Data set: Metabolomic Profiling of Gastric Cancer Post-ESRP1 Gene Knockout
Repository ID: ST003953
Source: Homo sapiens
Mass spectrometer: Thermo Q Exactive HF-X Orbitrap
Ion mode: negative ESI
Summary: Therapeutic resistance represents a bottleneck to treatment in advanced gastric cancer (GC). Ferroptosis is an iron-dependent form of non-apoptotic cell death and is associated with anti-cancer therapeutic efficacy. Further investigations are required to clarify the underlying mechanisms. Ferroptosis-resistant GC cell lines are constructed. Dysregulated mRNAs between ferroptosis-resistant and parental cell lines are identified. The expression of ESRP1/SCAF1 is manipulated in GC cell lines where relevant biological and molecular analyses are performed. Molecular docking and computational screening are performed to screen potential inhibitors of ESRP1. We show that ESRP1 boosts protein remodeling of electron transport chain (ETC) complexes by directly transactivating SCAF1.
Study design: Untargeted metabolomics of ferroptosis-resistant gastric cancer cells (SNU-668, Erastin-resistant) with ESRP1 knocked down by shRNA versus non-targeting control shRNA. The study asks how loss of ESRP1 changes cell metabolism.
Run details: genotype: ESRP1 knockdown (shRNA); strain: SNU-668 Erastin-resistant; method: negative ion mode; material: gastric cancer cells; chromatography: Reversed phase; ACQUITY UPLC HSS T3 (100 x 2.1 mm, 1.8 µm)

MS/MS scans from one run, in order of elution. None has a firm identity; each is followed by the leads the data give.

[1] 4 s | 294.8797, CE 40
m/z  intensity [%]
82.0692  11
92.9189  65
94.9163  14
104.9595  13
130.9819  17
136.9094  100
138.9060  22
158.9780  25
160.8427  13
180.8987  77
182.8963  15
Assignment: Reads as inorganic or metal-containing ion.

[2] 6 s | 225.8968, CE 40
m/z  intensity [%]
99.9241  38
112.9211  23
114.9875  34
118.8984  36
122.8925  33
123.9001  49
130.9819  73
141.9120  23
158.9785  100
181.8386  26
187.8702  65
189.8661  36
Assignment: Reads as inorganic or metal-containing ion.

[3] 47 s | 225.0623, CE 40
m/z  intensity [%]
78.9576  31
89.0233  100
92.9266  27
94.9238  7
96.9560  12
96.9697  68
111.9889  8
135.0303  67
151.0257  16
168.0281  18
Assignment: No confident formula. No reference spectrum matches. The spectrum may be mixed.

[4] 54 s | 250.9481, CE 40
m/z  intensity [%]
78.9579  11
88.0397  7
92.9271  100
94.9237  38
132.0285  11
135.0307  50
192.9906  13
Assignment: No confident formula. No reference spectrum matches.

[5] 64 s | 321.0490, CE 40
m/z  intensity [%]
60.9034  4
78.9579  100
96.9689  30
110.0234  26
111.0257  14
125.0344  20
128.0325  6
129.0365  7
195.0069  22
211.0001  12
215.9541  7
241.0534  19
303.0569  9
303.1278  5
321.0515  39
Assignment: [M-H]- of C10H15N2O8P; a weak lead is Thymidine 5'-monophosphate, Cc1cn(C2CC(O)C(COP(=O)(O)O)O2)c(=O)nc1O or something close to it. Class: Pyrimidine nucleotides.
Candidates for C10H15N2O8P [M-H]-, with the chance of each: Thymidine 5'-monophosphate, Cc1cn(C2CC(O)C(COP(=O)(O)O)O2)c(=O)nc1O: 0.25 | Cc1cn(C2CC(OP(=O)(O)O)C(CO)O2)c(=O)[nH]c1=O: 0.23 | COc1ccn(C2CC(O)C(COP(=O)(O)O)O2)c(=O)n1: 0.04 | not listed: 0.48
Annotated peaks: 78.9579 O3P- | 96.9689 H2O4P- | 110.0234 C5H4NO2- | 125.0344 C5H5N2O2- | 195.0069 C8H6NO3P-• | 211.0001 C5H8O7P-

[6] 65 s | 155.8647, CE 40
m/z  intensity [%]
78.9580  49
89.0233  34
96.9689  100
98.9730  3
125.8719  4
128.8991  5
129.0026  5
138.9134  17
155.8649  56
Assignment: Reads as inorganic or metal-containing ion.

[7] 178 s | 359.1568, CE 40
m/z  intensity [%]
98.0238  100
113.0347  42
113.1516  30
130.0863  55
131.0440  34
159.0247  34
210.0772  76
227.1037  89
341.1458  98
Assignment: C14H23N4O7-; most likely C14H24N4O7 as [M-H]-. No structure assigned.

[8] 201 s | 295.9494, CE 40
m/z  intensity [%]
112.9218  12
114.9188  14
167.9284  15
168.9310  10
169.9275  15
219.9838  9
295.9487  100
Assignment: Reads as inorganic or metal-containing ion.

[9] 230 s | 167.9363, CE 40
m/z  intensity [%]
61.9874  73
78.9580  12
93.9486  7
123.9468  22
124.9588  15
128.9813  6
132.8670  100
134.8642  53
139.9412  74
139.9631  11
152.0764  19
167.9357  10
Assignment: Reads as inorganic or metal-containing ion.

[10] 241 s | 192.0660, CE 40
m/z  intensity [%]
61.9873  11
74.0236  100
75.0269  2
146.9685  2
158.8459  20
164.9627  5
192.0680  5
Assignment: Best ion formula, uncertain: C10H10NO3-. Class: Carboxylic acids and derivatives.
Annotated peaks: 74.0236 C2H4NO2-

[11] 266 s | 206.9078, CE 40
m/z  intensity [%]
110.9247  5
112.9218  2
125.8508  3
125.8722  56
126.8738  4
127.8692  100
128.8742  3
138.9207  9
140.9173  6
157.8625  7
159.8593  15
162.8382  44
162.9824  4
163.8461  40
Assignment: Reads as inorganic or metal-containing ion.

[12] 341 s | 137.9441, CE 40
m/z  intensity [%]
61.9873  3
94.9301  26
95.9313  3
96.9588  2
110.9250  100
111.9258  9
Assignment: Reads as inorganic or metal-containing ion.

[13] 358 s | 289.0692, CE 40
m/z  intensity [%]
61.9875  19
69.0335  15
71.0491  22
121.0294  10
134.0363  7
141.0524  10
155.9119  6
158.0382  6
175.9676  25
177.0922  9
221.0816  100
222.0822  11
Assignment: The ion is C13H14NaO6-. This ion alone may not settle the call.

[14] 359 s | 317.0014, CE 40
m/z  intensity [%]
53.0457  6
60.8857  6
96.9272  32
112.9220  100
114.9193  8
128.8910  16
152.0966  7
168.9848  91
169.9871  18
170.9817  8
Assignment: Reads as inorganic or metal-containing ion.

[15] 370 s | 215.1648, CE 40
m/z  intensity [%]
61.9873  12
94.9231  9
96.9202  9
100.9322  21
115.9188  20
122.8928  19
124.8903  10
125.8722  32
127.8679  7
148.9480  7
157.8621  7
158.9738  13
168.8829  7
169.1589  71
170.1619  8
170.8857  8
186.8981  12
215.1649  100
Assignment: The ion is C12H23O3-.

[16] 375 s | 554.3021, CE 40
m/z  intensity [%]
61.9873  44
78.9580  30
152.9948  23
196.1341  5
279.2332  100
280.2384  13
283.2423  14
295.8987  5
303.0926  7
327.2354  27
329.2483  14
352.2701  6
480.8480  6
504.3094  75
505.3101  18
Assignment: Best ion formula, uncertain: C26H50ClNO7P-. This scan alone may not settle the call.

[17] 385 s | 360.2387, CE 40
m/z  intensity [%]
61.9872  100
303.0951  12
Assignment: Best ion formula, uncertain: C19H36NO3S-. The selected precursor is its M+2 isotope peak.

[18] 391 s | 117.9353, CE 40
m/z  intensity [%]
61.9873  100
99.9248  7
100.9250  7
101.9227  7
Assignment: Reads as inorganic or metal-containing ion. The spectrum may be mixed.

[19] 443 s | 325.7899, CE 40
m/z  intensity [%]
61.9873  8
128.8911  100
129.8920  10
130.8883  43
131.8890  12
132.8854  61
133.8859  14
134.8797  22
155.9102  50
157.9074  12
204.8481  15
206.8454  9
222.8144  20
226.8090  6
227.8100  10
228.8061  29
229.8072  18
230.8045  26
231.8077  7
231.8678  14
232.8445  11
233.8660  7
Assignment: Reads as inorganic or metal-containing ion. The spectrum may be mixed.

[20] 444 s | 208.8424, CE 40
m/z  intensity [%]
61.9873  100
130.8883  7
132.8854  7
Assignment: Reads as inorganic or metal-containing ion.

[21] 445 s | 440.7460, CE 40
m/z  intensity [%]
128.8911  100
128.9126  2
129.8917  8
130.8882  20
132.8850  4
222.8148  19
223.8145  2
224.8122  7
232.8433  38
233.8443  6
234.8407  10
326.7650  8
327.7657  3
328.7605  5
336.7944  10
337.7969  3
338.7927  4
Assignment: Reads as inorganic or metal-containing ion.

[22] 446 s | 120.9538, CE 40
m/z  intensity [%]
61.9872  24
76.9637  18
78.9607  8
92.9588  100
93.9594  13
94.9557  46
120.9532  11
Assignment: Reads as inorganic or metal-containing ion.

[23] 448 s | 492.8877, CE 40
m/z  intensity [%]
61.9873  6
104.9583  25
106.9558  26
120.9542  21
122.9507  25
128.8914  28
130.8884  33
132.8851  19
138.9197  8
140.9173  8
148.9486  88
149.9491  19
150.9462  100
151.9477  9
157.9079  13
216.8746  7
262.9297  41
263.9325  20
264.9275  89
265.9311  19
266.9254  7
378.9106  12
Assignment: Reads as inorganic or metal-containing ion.

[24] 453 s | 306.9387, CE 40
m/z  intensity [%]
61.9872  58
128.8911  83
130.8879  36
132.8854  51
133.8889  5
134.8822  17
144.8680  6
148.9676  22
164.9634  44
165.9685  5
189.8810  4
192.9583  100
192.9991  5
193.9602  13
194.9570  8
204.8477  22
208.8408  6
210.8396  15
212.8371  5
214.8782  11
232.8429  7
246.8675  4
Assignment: Reads as inorganic or metal-containing ion.
